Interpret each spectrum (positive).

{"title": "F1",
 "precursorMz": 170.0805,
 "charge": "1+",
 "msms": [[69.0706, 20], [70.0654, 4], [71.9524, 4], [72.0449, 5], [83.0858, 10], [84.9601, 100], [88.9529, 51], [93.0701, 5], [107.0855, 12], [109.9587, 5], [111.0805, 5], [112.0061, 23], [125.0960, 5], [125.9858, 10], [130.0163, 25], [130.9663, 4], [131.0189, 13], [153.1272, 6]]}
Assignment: The ion is C8H12NO3+. This scan alone may not settle the call. Much of the strong signal is not assigned to this ion. Retention 1.3 min.

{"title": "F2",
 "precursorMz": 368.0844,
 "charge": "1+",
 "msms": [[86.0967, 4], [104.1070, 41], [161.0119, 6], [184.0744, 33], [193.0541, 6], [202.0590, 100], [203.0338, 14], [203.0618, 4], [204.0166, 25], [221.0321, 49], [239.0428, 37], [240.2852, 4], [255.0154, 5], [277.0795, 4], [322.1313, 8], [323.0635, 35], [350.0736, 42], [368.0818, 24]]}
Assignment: Mass differences fit H2O to 350.0736, CH3NO to 323.0635, C5H7NO3 to 239.0428. Fragments with one fitting formula: 104.1070 C5H14NO+. Often a marker: 104.1070 (choline); isomers are possible. Tentative formulas, best first: C12H19ClN3O8+, score 0.16; C13H19KN3O7+, score 0.12. Retention 1.5 min.

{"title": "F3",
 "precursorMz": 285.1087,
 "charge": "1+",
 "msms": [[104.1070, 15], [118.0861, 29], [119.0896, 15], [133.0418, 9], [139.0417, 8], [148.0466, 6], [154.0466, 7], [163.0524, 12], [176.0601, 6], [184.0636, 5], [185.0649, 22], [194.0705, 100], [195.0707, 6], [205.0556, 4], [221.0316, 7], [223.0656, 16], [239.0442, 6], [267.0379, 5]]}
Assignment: Fragments with one fitting formula: 118.0861 C5H12NO2+, 104.1070 C5H14NO+. Retention 1.5 min.

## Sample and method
Organisms in the study include: Bacteria, Fungi
MS platform: Q Exactive Plus
This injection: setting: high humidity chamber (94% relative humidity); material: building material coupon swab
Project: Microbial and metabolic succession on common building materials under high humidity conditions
Tags: metabolomics, built environment
